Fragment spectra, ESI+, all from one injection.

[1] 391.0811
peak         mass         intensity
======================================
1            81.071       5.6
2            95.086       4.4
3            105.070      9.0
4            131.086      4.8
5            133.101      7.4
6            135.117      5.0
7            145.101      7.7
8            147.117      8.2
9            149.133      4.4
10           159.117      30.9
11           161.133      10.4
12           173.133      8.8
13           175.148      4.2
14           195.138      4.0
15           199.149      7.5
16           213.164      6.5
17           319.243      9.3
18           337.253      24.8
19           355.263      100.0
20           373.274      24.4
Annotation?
By mass alone: 173.133 C13H17+, 161.133 C12H17+, 159.117 C12H15+, 147.117 C11H15+, 145.101 C11H13+, 135.117 C10H15+, 133.101 C10H13+, 105.070 C8H9+, 81.071 C6H9+. RT 823 s.

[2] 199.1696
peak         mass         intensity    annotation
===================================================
1            55.055       10.7         C4H7+
2            57.071       12.6         C4H9+
3            67.055       6.9          C5H7+
4            69.071       48.8         C5H9+
5            71.050       11.9         C4H7O+
6            71.086       11.0         C5H11+
7            81.071       26.3         C6H9+
8            83.086       30.8         C6H11+
9            85.065       12.2         C5H9O+
10           93.071       15.3         C7H9+
11           95.050       19.0         C6H7O+
12           95.086       21.0         C7H11+
13           97.066       11.4         C6H9O+
14           97.102       22.2         C7H13+
15           99.081       7.7          C6H11O+
16           105.034      31.1
17           107.086      23.1         C8H11+
18           109.102      16.5         C8H13+
19           111.081      15.5         C7H11O+
20           111.117      32.3         C8H15+
21           121.029      32.5
22           121.102      26.4         C9H13+
23           123.045      23.7
24           123.081      30.0
25           123.117      10.2         C9H15+
26           125.097      10.4         C8H13O+
27           135.117      11.3         C10H15+
28           139.112      10.6         C9H15O+
29           140.047      100.0
30           154.123      12.3
31           155.071      40.6
32           163.149      34.8         C12H19+
33           181.086      7.5
34           181.123      10.7
35           181.159      16.2         C12H21O+
36           199.170      12.7         precursor
Which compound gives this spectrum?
C12H23O2+; most likely C12H22O2 as [M+H]+. No structure assigned. RT 823 s.

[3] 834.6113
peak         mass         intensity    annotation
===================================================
1            159.117      10.0         C12H15+
2            319.243      5.6          C24H31+
3            337.254      18.0         C24H33O+
4            355.264      100.0        C24H35O2+
5            373.275      50.9         C24H37O3+
6            391.285      8.8          C24H39O4+
Best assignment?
[2M+NH4]+ of C24H40O5; best candidate, uncertain: Muricholic acid, CC(CCC(=O)O)C1CCC2C3C(O)C(O)C4CC(O)CCC4(C)C3CCC12C. Class: Steroids and steroid derivatives. Another ion of the same compound would help confirm this. RT 824 s.

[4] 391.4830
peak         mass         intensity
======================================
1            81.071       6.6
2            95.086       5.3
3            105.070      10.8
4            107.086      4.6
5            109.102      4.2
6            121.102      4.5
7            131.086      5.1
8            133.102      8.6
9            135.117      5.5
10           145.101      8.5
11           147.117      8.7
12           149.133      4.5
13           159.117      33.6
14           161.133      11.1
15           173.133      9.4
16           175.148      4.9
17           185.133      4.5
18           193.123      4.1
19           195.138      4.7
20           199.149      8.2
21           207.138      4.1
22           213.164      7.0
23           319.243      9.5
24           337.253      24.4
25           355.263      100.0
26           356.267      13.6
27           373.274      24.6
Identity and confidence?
By mass alone: 173.133 C13H17+, 161.133 C12H17+, 159.117 C12H15+, 147.117 C11H15+, 145.101 C11H13+, 135.117 C10H15+, 133.102 C10H13+, 131.086 C10H11+, 105.070 C8H9+, 95.086 C7H11+, 81.071 C6H9+. RT 825 s.

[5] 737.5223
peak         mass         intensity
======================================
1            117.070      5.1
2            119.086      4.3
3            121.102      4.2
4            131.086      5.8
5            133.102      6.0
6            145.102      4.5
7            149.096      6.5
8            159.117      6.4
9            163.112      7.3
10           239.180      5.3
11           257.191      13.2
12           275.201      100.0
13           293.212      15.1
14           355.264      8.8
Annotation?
Ranked ion formulas (unconfirmed): C42H73O10+ 0.75. If right, neutral C42H72O10, [M+H]+. Assuming C42H73O10+: fragment formulas: 355.264 C24H35O2+, 293.212 C18H29O3+, 275.201 C18H27O2+, 257.191 C18H25O+, 239.180 C18H23+, 163.112 C11H15O+, 159.117 C12H15+, 149.096 C10H13O+, 145.102 C11H13+, 133.102 C10H13+, 131.086 C10H11+, 121.102 C9H13+, 119.086 C9H11+, 117.070 C9H9+. RT 825 s.

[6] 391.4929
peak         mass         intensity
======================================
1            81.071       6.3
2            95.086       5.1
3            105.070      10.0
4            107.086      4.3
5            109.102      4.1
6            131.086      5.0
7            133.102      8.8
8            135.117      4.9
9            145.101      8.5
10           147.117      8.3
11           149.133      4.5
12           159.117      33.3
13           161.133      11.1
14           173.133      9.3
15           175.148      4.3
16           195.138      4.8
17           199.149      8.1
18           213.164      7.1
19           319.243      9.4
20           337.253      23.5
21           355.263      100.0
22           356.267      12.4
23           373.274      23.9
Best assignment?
By mass alone: 173.133 C13H17+, 161.133 C12H17+, 159.117 C12H15+, 147.117 C11H15+, 145.101 C11H13+, 133.102 C10H13+, 131.086 C10H11+, 105.070 C8H9+, 95.086 C7H11+, 81.071 C6H9+. RT 825 s.

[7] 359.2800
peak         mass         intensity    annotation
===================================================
1            67.055       8.9          C5H7+
2            69.071       14.8         C5H9+
3            81.071       35.6         C6H9+
4            83.086       14.6         C6H11+
5            85.066       17.4         C5H9O+
6            93.071       15.3         C7H9+
7            95.050       8.8          C6H7O+
8            95.086       41.9         C7H11+
9            97.065       9.4          C6H9O+
10           97.102       10.3         C7H13+
11           99.081       11.5         C6H11O+
12           101.060      13.3         C5H9O2+
13           107.086      24.2         C8H11+
14           109.065      12.5         C7H9O+
15           109.102      37.7         C8H13+
16           111.081      61.2         C7H11O+
17           119.086      8.9          C9H11+
18           121.102      29.5         C9H13+
19           123.081      7.5          C8H11O+
20           123.117      36.2         C9H15+
21           125.060      9.4          C7H9O2+
22           125.097      10.8         C8H13O+
23           133.102      10.1         C10H13+
24           135.117      19.7         C10H15+
25           137.133      24.3         C10H17+
26           139.112      11.7         C9H15O+
27           147.117      9.8          C11H15+
28           149.133      18.1         C11H17+
29           151.112      7.5          C10H15O+
30           155.107      8.6          C9H15O2+
31           163.149      9.0          C12H19+
32           167.107      10.9         C10H15O2+
33           177.165      23.5         C13H21+
34           200.108      100.0
35           228.103      19.6
36           305.248      12.4         C20H33O2+
What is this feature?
C20H39O5+; most likely C20H38O5 as [M+H]+. No structure assigned. RT 826 s.

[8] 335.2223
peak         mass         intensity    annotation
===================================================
1            67.055       14.0         C5H7+
2            69.071       12.2         C5H9+
3            81.071       29.4         C6H9+
4            85.065       13.3         C5H9O+
5            93.071       15.6         C7H9+
6            95.086       36.4         C7H11+
7            105.070      14.8         C8H9+
8            107.086      27.4         C8H11+
9            109.102      31.9         C8H13+
10           111.081      16.3         C7H11O+
11           119.086      19.1         C9H11+
12           121.102      27.1         C9H13+
13           123.081      15.0         C8H11O+
14           123.117      20.6         C9H15+
15           133.102      19.4         C10H13+
16           135.117      21.5         C10H15+
17           145.101      16.4         C11H13+
18           147.117      19.0         C11H15+
19           149.024      20.2         C8H5O3+
20           149.133      13.6         C11H17+
21           159.117      23.7         C12H15+
22           161.132      14.3         C12H17+
23           171.117      14.0         C13H15+
24           173.133      15.1         C13H17+
25           175.148      11.2         C13H19+
26           187.149      12.5         C14H19+
27           218.097      100.0
28           235.132      11.2
29           253.197      17.2         C19H25+
30           259.206      19.9         C18H27O+
31           271.206      34.5         C19H27O+
32           281.228      40.0
33           289.216      15.7         C19H29O2+
34           299.202      46.8         C20H27O2+
35           299.238      32.2
36           317.212      47.1         C20H29O3+
Which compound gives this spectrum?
Ion formula C20H31O4+; adduct and structure open. RT 827 s.
Ranked candidates for C20H30O4 [M+H]+: CC1(C(=O)O)CCCC2(C)C3CCC4CC3(CCC12)CC4C(=O)O (7%); Agathic acid, C=C1CCC2C(C)(C(=O)O)CCCC2(C)C1CCC(C)=CC(=O)O (6%); C=CC1(C)CC(O)C2(CCC3C(C)(C(=O)O)CCCC3(C)C2=O)C1 (3%); not listed (84%)

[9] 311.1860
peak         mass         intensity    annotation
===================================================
1            67.055       11.2         C5H7+
2            81.071       26.3         C6H9+
3            83.086       10.6         C6H11+
4            91.055       16.4         C7H7+
5            93.071       12.9         C7H9+
6            95.086       24.1         C7H11+
7            97.066       14.2         C6H9O+
8            97.102       8.8          C7H13+
9            99.081       12.3         C6H11O+
10           105.071      12.9         C8H9+
11           107.050      17.2         C7H7O+
12           107.086      16.1         C8H11+
13           109.102      18.3         C8H13+
14           117.070      17.0         C9H9+
15           119.086      20.4         C9H11+
16           121.102      19.5         C9H13+
17           123.081      14.3         C8H11O+
18           125.097      15.7         C8H13O+
19           131.086      18.5         C10H11+
20           133.102      24.2         C10H13+
21           135.117      10.9         C10H15+
22           137.096      8.8          C9H13O+
23           139.112      9.0          C9H15O+
24           145.102      15.1         C11H13+
25           147.117      18.9         C11H15+
26           149.097      15.2         C10H13O+
27           157.102      11.2         C12H13+
28           159.117      14.9         C12H15+
29           161.133      8.9          C12H17+
30           163.112      14.9         C11H15O+
31           173.133      10.5         C13H17+
32           177.128      11.3         C12H17O+
33           239.180      12.1
34           257.191      18.3
35           275.201      100.0
36           293.212      24.5
Which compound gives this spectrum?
Ion formula probably C17H27O5+. RT 827 s.

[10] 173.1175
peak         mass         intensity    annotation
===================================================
1            57.071       4.6          C4H9+
2            67.055       47.4         C5H7+
3            71.050       6.5          C4H7O+
4            81.071       11.1         C6H9+
5            83.086       6.4          C6H11+
6            85.066       5.6          C5H9O+
7            91.055       4.4          C7H7+
8            95.086       17.9         C7H11+
9            97.065       5.6          C6H9O+
10           109.102      76.5         C8H13+
11           113.060      6.7          C6H9O2+
12           118.066      5.0
13           119.086      4.7          C9H11+
14           127.076      8.3          C7H11O2+
15           131.086      4.9
16           132.045      31.8
17           146.061      100.0
18           155.071      5.0
19           155.107      11.0         C9H15O2+
20           173.118      7.8          precursor
Best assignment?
C9H17O3+; most likely C9H16O3 as [M+H]+. No structure assigned. RT 827 s.

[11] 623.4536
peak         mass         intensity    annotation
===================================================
1            73.066       10.2         C4H9O+
2            81.071       5.7          C6H9+
3            95.086       17.1         C7H11+
4            97.102       4.4          C7H13+
5            109.102      11.1         C8H13+
6            111.117      4.3          C8H15+
7            151.149      100.0        C11H19+
8            169.159      19.2         C11H21O+
9            197.154      4.9          C12H21O2+
10           215.165      21.0         C12H23O3+
11           355.264      8.9
Annotation?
C36H63O8+; most likely C36H62O8 as [M+H]+. No structure assigned. RT 827 s.

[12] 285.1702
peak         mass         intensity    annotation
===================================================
1            55.055       7.8          C4H7+
2            57.034       12.8         C3H5O+
3            59.050       22.6         C3H7O+
4            67.055       7.9          C5H7+
5            69.034       8.8          C4H5O+
6            69.071       24.4         C5H9+
7            71.050       8.5          C4H7O+
8            71.086       8.1          C5H11+
9            73.066       7.1          C4H9O+
10           79.055       7.6          C6H7+
11           81.071       29.6         C6H9+
12           85.066       7.4          C5H9O+
13           93.071       12.1         C7H9+
14           95.086       28.9         C7H11+
15           97.065       81.1         C6H9O+
16           97.102       10.1         C7H13+
17           99.045       100.0        C5H7O2+
18           99.081       43.7         C6H11O+
19           101.060      91.4         C5H9O2+
20           107.086      52.4         C8H11+
21           109.065      35.4         C7H9O+
22           109.102      19.4         C8H13+
23           111.081      15.2         C7H11O+
24           113.060      35.3         C6H9O2+
25           115.076      13.4         C6H11O2+
26           121.102      23.3         C9H13+
27           123.081      52.4         C8H11O+
28           125.097      49.4         C8H13O+
29           127.076      58.1         C7H11O2+
30           133.102      8.0          C10H13+
31           139.112      8.1          C9H15O+
32           149.096      16.1         C10H13O+
33           163.112      7.4          C11H15O+
34           167.107      26.4         C10H15O2+
35           215.121      7.1
36           249.186      9.9
Identity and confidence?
C15H25O5+; most likely C15H24O5 as [M+H]+. No structure assigned. RT 828 s.

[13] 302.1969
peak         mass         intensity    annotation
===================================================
1            55.055       6.6          C4H7+
2            57.034       7.0          C3H5O+
3            59.050       11.5         C3H7O+
4            67.055       6.0          C5H7+
5            69.071       15.8         C5H9+
6            71.050       5.0          C4H7O+
7            73.066       5.2          C4H9O+
8            81.071       15.4         C6H9+
9            83.086       5.0          C6H11+
10           93.071       8.3          C7H9+
11           95.086       27.1         C7H11+
12           97.066       74.5         C6H9O+
13           99.045       100.0        C5H7O2+
14           99.081       29.4         C6H11O+
15           101.060      51.1         C5H9O2+
16           107.086      27.2         C8H11+
17           109.066      16.9         C7H9O+
18           109.102      15.2         C8H13+
19           111.081      8.7          C7H11O+
20           111.118      5.4          C8H15+
21           113.060      34.2         C6H9O2+
22           115.076      13.9         C6H11O2+
23           121.102      12.5         C9H13+
24           123.081      23.6         C8H11O+
25           125.097      30.7         C8H13O+
26           127.076      41.8         C7H11O2+
27           133.102      6.0          C10H13+
28           137.097      5.4          C9H13O+
29           149.097      10.6         C10H13O+
30           151.149      5.1          C11H19+
31           157.087      19.8         C8H13O3+
32           167.107      25.7         C10H15O2+
33           191.180      5.3          C14H23+
34           256.099      4.8
35           257.129      22.5
36           284.165      10.1
What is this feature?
C15H28NO5+; most likely C15H24O5 as [M+NH4]+. No structure assigned. RT 828 s.

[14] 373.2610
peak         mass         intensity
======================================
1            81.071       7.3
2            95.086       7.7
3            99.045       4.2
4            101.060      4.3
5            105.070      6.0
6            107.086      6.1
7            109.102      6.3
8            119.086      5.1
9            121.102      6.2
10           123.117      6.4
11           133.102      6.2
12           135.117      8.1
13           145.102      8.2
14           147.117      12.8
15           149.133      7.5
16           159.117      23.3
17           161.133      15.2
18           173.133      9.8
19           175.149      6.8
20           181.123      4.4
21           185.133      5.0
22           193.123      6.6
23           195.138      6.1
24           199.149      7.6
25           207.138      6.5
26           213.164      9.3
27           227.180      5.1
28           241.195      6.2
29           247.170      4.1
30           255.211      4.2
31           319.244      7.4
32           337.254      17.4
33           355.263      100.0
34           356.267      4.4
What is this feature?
Ion formula probably C20H37O6+. Another ion of the same compound would help confirm this. Some main peaks are unassigned, so the spectrum may be mixed. RT 831 s.

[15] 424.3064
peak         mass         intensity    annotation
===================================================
1            245.155      7.0
2            271.170      6.2
3            317.227      4.1
4            335.238      12.2         C24H31O+
5            353.248      100.0        C24H33O2+
6            371.259      82.1         C24H35O3+
7            389.271      5.9          C24H37O4+
Which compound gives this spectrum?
[M+NH4]+ of C24H38O5; probably CC(CCC(=O)O)C1CCC2C3C(=O)C(O)C4CC(O)CCC4(C)C3CCC12C or a near isomer. RT 831 s.
Ranked candidates for C24H38O5 [M+NH4]+: CC(CCC(=O)O)C1CCC2C3C(=O)C(O)C4CC(O)CCC4(C)C3CCC12C (14%); not listed (86%)

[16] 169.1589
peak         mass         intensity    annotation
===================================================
1            55.055       8.2          C4H7+
2            57.035       5.3          C3H5O+
3            57.071       10.1         C4H9+
4            67.055       12.6         C5H7+
5            69.071       40.9         C5H9+
6            71.050       12.4         C4H7O+
7            73.066       8.0          C4H9O+
8            79.055       8.2          C6H7+
9            81.071       68.0         C6H9+
10           83.086       14.6         C6H11+
11           85.029       10.6
12           85.066       7.7          C5H9O+
13           93.034       8.2
14           93.071       22.3
15           95.050       7.5
16           95.086       69.2         C7H11+
17           99.081       7.8          C6H11O+
18           105.070      7.3
19           107.086      65.6         C8H11+
20           109.065      100.0
21           109.102      64.7         C8H13+
22           111.045      24.7
23           111.081      7.9          C7H11O+
24           111.117      17.1         C8H15+
25           113.060      15.5
26           123.081      40.3
27           123.117      55.3         C9H15+
28           125.060      10.3
29           127.039      6.1
30           127.076      11.7
31           133.102      15.4
32           151.040      6.3
33           151.076      8.8
34           151.112      31.2
35           151.148      38.8         C11H19+
36           169.159      6.0          precursor
What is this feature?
C11H21O+; most likely C11H20O as [M+H]+. No structure assigned. RT 832 s.

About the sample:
Organism: Mus musculus
MS platform: Q-Exactive
Study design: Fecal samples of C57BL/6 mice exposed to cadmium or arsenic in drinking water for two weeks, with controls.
Run details: time: 2 weeks exposure; strain: C57BL/6; material: feces; medium: drinking water; method: nanoLC Q-Exactive positive DDA
Title: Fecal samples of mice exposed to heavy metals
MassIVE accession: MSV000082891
